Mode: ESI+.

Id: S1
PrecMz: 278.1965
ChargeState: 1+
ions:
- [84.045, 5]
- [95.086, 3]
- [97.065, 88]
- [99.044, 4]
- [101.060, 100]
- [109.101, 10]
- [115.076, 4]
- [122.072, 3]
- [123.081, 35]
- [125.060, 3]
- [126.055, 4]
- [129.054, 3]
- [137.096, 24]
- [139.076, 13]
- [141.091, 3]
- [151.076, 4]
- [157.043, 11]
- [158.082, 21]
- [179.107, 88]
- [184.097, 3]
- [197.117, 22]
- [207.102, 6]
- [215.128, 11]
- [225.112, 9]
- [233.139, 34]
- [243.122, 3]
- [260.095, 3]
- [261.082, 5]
Ion C13H28NO5+, likely [M+NH4]+ of C13H24O5; structure open. Retention time: 138 s.
Peak assignments: 97.065: C6H9O+; 101.060: C5H9O2+; 109.101: C8H13+; 137.096: C9H13O+; 139.076: C8H11O2+; 151.076: C9H11O2+; 179.107: C11H15O2+; 197.117: C11H17O3+; 215.128: C11H19O4+; 233.139: C11H21O5+

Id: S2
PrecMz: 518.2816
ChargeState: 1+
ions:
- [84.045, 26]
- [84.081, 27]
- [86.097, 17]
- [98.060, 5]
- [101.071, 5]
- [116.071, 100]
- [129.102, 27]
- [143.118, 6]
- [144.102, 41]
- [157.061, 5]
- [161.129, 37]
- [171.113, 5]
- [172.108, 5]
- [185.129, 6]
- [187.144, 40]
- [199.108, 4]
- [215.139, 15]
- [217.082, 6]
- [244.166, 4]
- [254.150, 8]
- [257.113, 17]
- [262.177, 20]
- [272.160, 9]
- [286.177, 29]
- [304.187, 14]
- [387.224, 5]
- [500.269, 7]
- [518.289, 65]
Low-mass fragments fit 171.113 C8H15N2O2+, 161.129 C7H17N2O2+, 157.061 C6H9N2O3+, 144.102 C7H14NO2+, 143.118 C7H15N2O+, 129.102 C6H13N2O+, 116.071 C5H10NO2+, 101.071 C4H9N2O+, 86.097 C5H12N+, 84.081 C5H10N+, 84.045 C4H6NO+. Possible markers: 86.097 (leucine or isoleucine immonium), 84.081 (lysine or pipecolate immonium), 84.045 (glutamate or glutamine fragment). Tentative formulas, best first: C22H40N5O9+ 0.23. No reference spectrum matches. Retention time: 138 s.

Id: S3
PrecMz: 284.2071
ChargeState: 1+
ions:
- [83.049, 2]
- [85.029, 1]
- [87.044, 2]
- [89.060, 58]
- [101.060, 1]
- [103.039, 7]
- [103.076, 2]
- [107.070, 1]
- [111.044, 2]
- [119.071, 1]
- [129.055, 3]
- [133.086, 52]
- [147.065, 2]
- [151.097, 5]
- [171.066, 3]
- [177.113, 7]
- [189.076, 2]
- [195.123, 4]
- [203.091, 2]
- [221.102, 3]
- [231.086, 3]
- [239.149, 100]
[M+NH4]+ of C12H26O6; best candidate, uncertain: 3,6,9,12,15-Pentaoxaheptadecan-1-ol, CCOCCOCCOCCOCCOCCO. Class: Organooxygen compounds. Retention time: 140 s.
Candidates for C12H26O6 [M+NH4]+, with the chance of each: 3,6,9,12,15-Pentaoxaheptadecan-1-ol, CCOCCOCCOCCOCCOCCO: 0.54; other: 0.46
Peak assignments: 89.060: C4H9O2+; 103.039: C4H7O3+; 151.097: C6H15O4+; 195.123: C8H19O5+; 239.149: C10H23O6+

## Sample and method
Organism or sample type: Pseudo-nitzschia cuspidata
Instrument: Q Exactive
Study design: Cultures of the diatom Pseudo-nitzschia cuspidata treated with jasmonic acid were analysed by LC-MS on a Q Exactive, alongside domoic acid and related standards, blanks and QC runs.
Sample: method: Q Exactive; treatment: jasmonic acid
Project: 220420 PcuspJA EnvMetabOrbi
Repository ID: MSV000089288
